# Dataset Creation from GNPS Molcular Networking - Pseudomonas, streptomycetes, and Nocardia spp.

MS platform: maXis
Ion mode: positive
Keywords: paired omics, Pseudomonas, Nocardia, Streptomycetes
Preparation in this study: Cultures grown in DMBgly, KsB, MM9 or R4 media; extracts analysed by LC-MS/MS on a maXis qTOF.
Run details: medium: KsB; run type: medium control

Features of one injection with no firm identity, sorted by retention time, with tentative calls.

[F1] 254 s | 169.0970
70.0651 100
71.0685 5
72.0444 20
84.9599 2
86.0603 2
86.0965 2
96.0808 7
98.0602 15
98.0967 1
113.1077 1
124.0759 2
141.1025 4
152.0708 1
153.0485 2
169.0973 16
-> Tentatively Cyclo(-Ala-Pro), CC1N=C(O)C2CCCN2C1=O or a related isomer (C8H12N2O2, [M+H]+). Likely class: Carboxylic acids and derivatives. (p = 0.52).
Fragment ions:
169.0973 C8H13N2O2+ precursor
141.1025 C7H13N2O+ loss of CO
98.0602 C5H8NO+ loss of C3H5NO
96.0808 C6H10N+ loss of C2H3NO2
72.0444 C3H6NO+ loss of C5H7NO
70.0651 C4H8N+ loss of C4H5NO2
Chance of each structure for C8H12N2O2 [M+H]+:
Cyclo(-Ala-Pro), CC1N=C(O)C2CCCN2C1=O 0.41
something else 0.59

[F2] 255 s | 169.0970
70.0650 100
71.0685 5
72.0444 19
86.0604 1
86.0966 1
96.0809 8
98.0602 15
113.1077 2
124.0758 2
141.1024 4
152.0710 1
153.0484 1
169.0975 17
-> Tentatively Cyclo(-Ala-Pro), CC1N=C(O)C2CCCN2C1=O or a related isomer (C8H12N2O2, [M+H]+). (p = 0.52).
Fragment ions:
169.0975 C8H13N2O2+ precursor
141.1024 C7H13N2O+ loss of CO
98.0602 C5H8NO+ loss of C3H5NO
96.0809 C6H10N+ loss of C2H3NO2
72.0444 C3H6NO+ loss of C5H7NO
70.0650 C4H8N+ loss of C4H5NO2
Chance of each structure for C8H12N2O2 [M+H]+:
Cyclo(-Ala-Pro), CC1N=C(O)C2CCCN2C1=O 0.41
something else 0.59

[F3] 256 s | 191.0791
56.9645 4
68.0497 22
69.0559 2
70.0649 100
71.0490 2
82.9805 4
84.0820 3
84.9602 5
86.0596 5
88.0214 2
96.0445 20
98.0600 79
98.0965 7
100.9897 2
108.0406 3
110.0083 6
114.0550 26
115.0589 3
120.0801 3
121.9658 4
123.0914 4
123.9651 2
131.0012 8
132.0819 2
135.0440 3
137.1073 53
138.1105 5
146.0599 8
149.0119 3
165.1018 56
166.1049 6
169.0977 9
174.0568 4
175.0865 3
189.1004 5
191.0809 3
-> Ion formula probably C8H12N2NaO2+. (p = 0.56).
Fragment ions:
191.0809 C8H12N2NaO2+ precursor
123.0914 C7H11N2+ loss of CHNaO2
114.0550 C5H8NO2+ loss of C3H4NNa
98.0965 C6H12N+ loss of C2NNaO2
98.0600 C5H8NO+ loss of C3H4NNaO
96.0445 C5H6NO+ loss of C3H6NNaO
86.0596 C4H8NO+
70.0649 C4H8N+
68.0497 C4H6N+
Chance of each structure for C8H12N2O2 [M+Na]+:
Cyclo(-Ala-Pro), CC1N=C(O)C2CCCN2C1=O 0.41
something else 0.59

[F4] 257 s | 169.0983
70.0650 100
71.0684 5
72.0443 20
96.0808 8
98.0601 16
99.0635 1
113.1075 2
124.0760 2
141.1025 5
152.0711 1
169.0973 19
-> Small ions: 98.0601 C5H8NO+, 96.0808 C6H10N+, 72.0443 C3H6NO+, 70.0650 C4H8N+. Possible markers: 70.0650 (proline immonium).

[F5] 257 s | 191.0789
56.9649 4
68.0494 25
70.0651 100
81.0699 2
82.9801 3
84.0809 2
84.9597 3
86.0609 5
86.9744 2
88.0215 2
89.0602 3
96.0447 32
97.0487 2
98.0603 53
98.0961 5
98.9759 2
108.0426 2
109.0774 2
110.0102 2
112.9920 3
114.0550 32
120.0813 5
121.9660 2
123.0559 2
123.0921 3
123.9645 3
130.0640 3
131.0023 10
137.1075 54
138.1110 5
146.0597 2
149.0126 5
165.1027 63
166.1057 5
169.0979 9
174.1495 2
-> Ion formula probably C8H12N2NaO2+. (p = 0.56).
Fragment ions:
120.0813 C8H10N+ loss of H2NNaO2
114.0550 C5H8NO2+ loss of C3H4NNa
98.0961 C6H12N+ loss of C2NNaO2
98.0603 C5H8NO+ loss of C3H4NNaO
96.0447 C5H6NO+ loss of C3H6NNaO
86.0609 C4H8NO+
70.0651 C4H8N+
68.0494 C4H6N+
Chance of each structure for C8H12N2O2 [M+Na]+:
Cyclo(-Ala-Pro), CC1N=C(O)C2CCCN2C1=O 0.41
something else 0.59

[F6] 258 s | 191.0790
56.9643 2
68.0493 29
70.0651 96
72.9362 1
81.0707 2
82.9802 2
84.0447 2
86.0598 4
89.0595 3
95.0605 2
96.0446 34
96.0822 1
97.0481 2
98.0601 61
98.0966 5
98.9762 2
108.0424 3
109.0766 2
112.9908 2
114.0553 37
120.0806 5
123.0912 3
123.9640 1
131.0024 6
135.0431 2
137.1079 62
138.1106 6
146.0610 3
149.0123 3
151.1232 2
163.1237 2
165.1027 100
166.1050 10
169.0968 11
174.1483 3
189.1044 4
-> Ion formula probably C8H12N2NaO2+. (p = 0.56).
Fragment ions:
120.0806 C8H10N+ loss of H2NNaO2
114.0553 C5H8NO2+ loss of C3H4NNa
98.0966 C6H12N+ loss of C2NNaO2
98.0601 C5H8NO+ loss of C3H4NNaO
96.0446 C5H6NO+ loss of C3H6NNaO
86.0598 C4H8NO+
70.0651 C4H8N+
68.0493 C4H6N+
Chance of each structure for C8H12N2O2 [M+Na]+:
Cyclo(-Ala-Pro), CC1N=C(O)C2CCCN2C1=O 0.41
something else 0.59

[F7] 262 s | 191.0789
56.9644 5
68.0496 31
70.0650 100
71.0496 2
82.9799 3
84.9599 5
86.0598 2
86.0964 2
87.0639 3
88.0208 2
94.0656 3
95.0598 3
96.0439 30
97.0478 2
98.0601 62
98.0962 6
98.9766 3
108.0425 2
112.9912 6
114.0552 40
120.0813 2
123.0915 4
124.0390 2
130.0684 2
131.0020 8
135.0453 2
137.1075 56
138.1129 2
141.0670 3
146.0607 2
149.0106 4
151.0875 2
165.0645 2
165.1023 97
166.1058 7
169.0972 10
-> Ion formula probably C8H12N2NaO2+. (p = 0.56).
Fragment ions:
114.0552 C5H8NO2+ loss of C3H4NNa
98.0962 C6H12N+ loss of C2NNaO2
98.0601 C5H8NO+ loss of C3H4NNaO
96.0439 C5H6NO+ loss of C3H6NNaO
70.0650 C4H8N+
68.0496 C4H6N+
Chance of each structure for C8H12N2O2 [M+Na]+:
Cyclo(-Ala-Pro), CC1N=C(O)C2CCCN2C1=O 0.41
something else 0.59

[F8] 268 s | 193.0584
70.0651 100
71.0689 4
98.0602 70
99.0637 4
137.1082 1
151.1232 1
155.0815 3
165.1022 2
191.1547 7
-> Ion formula probably C7H10N2NaO3+. Another ion of the same compound would help confirm this. (p = 0.70).
Fragment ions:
98.0602 C5H8NO+ loss of C2H2NNaO2
70.0651 C4H8N+

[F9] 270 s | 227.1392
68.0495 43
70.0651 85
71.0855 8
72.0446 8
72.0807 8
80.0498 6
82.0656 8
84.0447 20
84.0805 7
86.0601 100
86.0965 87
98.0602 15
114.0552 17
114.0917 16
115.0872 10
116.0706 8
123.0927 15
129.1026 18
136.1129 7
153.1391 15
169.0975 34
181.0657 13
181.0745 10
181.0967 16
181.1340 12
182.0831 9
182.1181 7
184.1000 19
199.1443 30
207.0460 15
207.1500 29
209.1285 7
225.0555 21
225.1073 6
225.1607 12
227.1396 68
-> Tentatively cyclo(L-Leu-L-4-Hyp), CC(C)CC1NC(=O)C2CC(O)CN2C1=O or a related isomer (C11H18N2O3, [M+H]+). Likely class: Carboxylic acids and derivatives. (p = 0.50).
Fragment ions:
227.1396 C11H19N2O3+ precursor
209.1285 C11H17N2O2+ loss of H2O
199.1443 C10H19N2O2+ loss of CO
182.1181 C10H16NO2+ loss of CH3NO
181.1340 C10H17N2O+ loss of CH2O2
181.0967 C9H13N2O2+ loss of C2H6O
181.0745 C9H11NO3+•
169.0975 C8H13N2O2+ loss of C3H6O
153.1391 C9H17N2+ loss of C2H2O3
136.1129 C9H14N+ loss of C2H5NO3
129.1026 C6H13N2O+ loss of C5H6O2
123.0927 C7H11N2+
116.0706 C5H10NO2+
115.0872 C5H11N2O+
114.0917 C6H12NO+
114.0552 C5H8NO2+
98.0602 C5H8NO+
86.0965 C5H12N+
86.0601 C4H8NO+
84.0805 C5H10N+
84.0447 C4H6NO+
82.0656 C5H8N+
80.0498 C5H6N+
72.0807 C4H10N+
72.0446 C3H6NO+
71.0855 C5H11+
70.0651 C4H8N+
68.0495 C4H6N+
Chance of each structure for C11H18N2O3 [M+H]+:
CC(C)CC1NC(=O)C2C(O)CCN2C1=O 0.20
cyclo(L-Leu-L-4-Hyp), CC(C)CC1NC(=O)C2CC(O)CN2C1=O 0.19
CCC(C)C1NC(=O)C2C(O)CCN2C1=O 0.12
CC(C)CC1N=C(O)C2CCC(O)N2C1=O 0.06
CCC(C)C1NC(=O)C2CC(O)CN2C1=O 0.05
something else 0.38

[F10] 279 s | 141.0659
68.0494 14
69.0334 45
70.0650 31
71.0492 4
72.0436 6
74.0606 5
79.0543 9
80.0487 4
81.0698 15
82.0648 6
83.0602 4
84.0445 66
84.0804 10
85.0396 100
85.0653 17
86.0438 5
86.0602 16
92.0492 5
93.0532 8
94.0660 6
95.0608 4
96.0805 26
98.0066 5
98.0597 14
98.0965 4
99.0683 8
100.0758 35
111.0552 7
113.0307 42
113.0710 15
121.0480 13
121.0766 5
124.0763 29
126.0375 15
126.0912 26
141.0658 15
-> C6H9N2O2+; most likely C6H8N2O2 as [M+H]+. No structure assigned. (p = 0.71).
Fragment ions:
141.0658 C6H9N2O2+ precursor
113.0710 C5H9N2O+ loss of CO
111.0552 C5H7N2O+ loss of CH2O
98.0597 C5H8NO+ loss of HNCO
95.0608 C5H7N2+ loss of CH2O2
86.0602 C4H8NO+ loss of C2HNO
85.0653 C5H9O+ loss of CN2O
85.0396 C3H5N2O+ loss of C3H4O
84.0445 C4H6NO+ loss of C2H3NO
83.0602 C4H7N2+ loss of C2H2O2
82.0648 C5H8N+ loss of CHNO2
74.0606 C3H8NO+ loss of C3HNO
72.0436 C3H6NO+ loss of C3H3NO
71.0492 C4H7O+ loss of C2H2N2O
70.0650 C4H8N+ loss of C2HNO2
69.0334 C4H5O+ loss of C2H4N2O
68.0494 C4H6N+ loss of C2H3NO2

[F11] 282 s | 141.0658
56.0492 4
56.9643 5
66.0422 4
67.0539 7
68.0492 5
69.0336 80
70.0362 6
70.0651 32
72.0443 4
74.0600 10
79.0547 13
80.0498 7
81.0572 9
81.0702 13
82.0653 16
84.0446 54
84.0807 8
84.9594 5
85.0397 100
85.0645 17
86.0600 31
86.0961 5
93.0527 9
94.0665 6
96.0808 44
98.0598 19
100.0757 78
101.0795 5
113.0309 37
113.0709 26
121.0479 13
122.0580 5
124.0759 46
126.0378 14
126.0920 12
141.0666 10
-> C6H9N2O2+; most likely C6H8N2O2 as [M+H]+. No structure assigned. (p = 0.71).
Fragment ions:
141.0666 C6H9N2O2+ precursor
113.0709 C5H9N2O+ loss of CO
98.0598 C5H8NO+ loss of HNCO
86.0600 C4H8NO+ loss of C2HNO
85.0645 C5H9O+ loss of CN2O
85.0397 C3H5N2O+ loss of C3H4O
84.0446 C4H6NO+ loss of C2H3NO
82.0653 C5H8N+ loss of CHNO2
80.0498 C5H6N+ loss of CH3NO2
74.0600 C3H8NO+ loss of C3HNO
72.0443 C3H6NO+ loss of C3H3NO
70.0651 C4H8N+ loss of C2HNO2
69.0336 C4H5O+ loss of C2H4N2O
68.0492 C4H6N+ loss of C2H3NO2
67.0539 C5H7+ loss of CH2N2O2
56.0492 C3H6N+ loss of C3H3NO2

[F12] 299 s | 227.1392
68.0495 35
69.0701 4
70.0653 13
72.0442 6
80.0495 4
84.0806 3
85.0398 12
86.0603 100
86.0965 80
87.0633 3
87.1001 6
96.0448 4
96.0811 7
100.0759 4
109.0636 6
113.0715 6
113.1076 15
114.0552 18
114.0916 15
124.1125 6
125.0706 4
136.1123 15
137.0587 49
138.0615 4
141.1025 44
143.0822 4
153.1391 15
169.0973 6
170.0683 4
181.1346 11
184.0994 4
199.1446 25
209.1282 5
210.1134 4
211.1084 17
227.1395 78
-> Tentatively cyclo(L-Leu-L-4-Hyp), CC(C)CC1NC(=O)C2CC(O)CN2C1=O or a related isomer (C11H18N2O3, [M+H]+). Likely class: Carboxylic acids and derivatives. (p = 0.60).
Fragment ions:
227.1395 C11H19N2O3+ precursor
211.1084 C10H15N2O3+ loss of CH4
209.1282 C11H17N2O2+ loss of H2O
199.1446 C10H19N2O2+ loss of CO
181.1346 C10H17N2O+ loss of CH2O2
169.0973 C8H13N2O2+ loss of C3H6O
153.1391 C9H17N2+ loss of C2H2O3
141.1025 C7H13N2O+ loss of C4H6O2
136.1123 C9H14N+ loss of C2H5NO3
125.0706 C6H9N2O+
124.1125 C8H14N+
114.0916 C6H12NO+
114.0552 C5H8NO2+
113.1076 C6H13N2+
113.0715 C5H9N2O+
96.0811 C6H10N+
86.0965 C5H12N+
86.0603 C4H8NO+
85.0398 C3H5N2O+
72.0442 C3H6NO+
70.0653 C4H8N+
68.0495 C4H6N+
Chance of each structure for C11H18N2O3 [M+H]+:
CC(C)CC1NC(=O)C2C(O)CCN2C1=O 0.30
cyclo(L-Leu-L-4-Hyp), CC(C)CC1NC(=O)C2CC(O)CN2C1=O 0.30
CC(C)CC1N=C(O)C2CCC(O)N2C1=O 0.06
CCC(C)C1NC(=O)C2CCC(O)N2C1=O 0.03
something else 0.31

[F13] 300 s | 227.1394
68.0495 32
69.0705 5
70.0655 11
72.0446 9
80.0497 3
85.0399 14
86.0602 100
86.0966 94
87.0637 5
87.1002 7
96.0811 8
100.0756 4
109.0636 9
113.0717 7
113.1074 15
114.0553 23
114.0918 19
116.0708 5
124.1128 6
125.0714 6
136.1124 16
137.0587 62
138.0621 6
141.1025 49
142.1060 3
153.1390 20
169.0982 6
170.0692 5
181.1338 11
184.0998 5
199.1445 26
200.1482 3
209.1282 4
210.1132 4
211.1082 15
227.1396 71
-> Tentatively cyclo(L-Leu-L-4-Hyp), CC(C)CC1NC(=O)C2CC(O)CN2C1=O or a related isomer (C11H18N2O3, [M+H]+). Likely class: Carboxylic acids and derivatives. (p = 0.60).
Fragment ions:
227.1396 C11H19N2O3+ precursor
211.1082 C10H15N2O3+ loss of CH4
209.1282 C11H17N2O2+ loss of H2O
199.1445 C10H19N2O2+ loss of CO
181.1338 C10H17N2O+ loss of CH2O2
169.0982 C8H13N2O2+ loss of C3H6O
153.1390 C9H17N2+ loss of C2H2O3
141.1025 C7H13N2O+ loss of C4H6O2
136.1124 C9H14N+ loss of C2H5NO3
125.0714 C6H9N2O+
124.1128 C8H14N+
116.0708 C5H10NO2+
114.0918 C6H12NO+
114.0553 C5H8NO2+
113.1074 C6H13N2+
113.0717 C5H9N2O+
96.0811 C6H10N+
86.0966 C5H12N+
86.0602 C4H8NO+
85.0399 C3H5N2O+
72.0446 C3H6NO+
70.0655 C4H8N+
69.0705 C5H9+
68.0495 C4H6N+
Chance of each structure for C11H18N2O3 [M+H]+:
cyclo(L-Leu-L-4-Hyp), CC(C)CC1NC(=O)C2CC(O)CN2C1=O 0.45
CC(C)CC1NC(=O)C2C(O)CCN2C1=O 0.17
CC(C)CC1N=C(O)C2CCC(O)N2C1=O 0.10
CCC(C)C1NC(=O)C2CCC(O)N2C1=O 0.04
something else 0.24

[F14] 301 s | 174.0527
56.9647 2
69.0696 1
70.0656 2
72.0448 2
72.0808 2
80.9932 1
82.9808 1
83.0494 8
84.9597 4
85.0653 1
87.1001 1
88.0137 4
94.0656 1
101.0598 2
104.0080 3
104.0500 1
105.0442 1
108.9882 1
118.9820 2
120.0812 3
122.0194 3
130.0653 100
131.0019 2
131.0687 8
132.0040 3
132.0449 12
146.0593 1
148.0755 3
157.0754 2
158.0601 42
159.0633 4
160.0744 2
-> Small ions: 83.0494 C5H7O+.

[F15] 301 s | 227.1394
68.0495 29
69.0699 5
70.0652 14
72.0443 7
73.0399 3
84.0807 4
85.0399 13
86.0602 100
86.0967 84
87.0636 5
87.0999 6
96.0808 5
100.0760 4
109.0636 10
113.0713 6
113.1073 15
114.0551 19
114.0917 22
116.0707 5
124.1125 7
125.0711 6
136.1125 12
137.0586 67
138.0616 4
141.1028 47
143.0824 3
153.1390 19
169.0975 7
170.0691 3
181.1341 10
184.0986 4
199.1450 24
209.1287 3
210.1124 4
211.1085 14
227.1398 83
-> Tentatively cyclo(L-Leu-L-4-Hyp), CC(C)CC1NC(=O)C2CC(O)CN2C1=O or a related isomer (C11H18N2O3, [M+H]+). (p = 0.60).
Fragment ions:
227.1398 C11H19N2O3+ precursor
211.1085 C10H15N2O3+ loss of CH4
210.1124 C11H16NO3+ loss of NH3
199.1450 C10H19N2O2+ loss of CO
181.1341 C10H17N2O+ loss of CH2O2
169.0975 C8H13N2O2+ loss of C3H6O
153.1390 C9H17N2+ loss of C2H2O3
141.1028 C7H13N2O+ loss of C4H6O2
136.1125 C9H14N+ loss of C2H5NO3
125.0711 C6H9N2O+
124.1125 C8H14N+
116.0707 C5H10NO2+
114.0917 C6H12NO+
114.0551 C5H8NO2+
113.1073 C6H13N2+
113.0713 C5H9N2O+
96.0808 C6H10N+
86.0967 C5H12N+
86.0602 C4H8NO+
85.0399 C3H5N2O+
72.0443 C3H6NO+
70.0652 C4H8N+
69.0699 C5H9+
68.0495 C4H6N+
Chance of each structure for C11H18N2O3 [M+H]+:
cyclo(L-Leu-L-4-Hyp), CC(C)CC1NC(=O)C2CC(O)CN2C1=O 0.45
CC(C)CC1NC(=O)C2C(O)CCN2C1=O 0.12
CC(C)CC1N=C(O)C2CCC(O)N2C1=O 0.11
CCC(C)C1NC(=O)C2CCC(O)N2C1=O 0.04
CCC(C)C1NC(=O)C2CC(O)CN2C1=O 0.04
something else 0.24
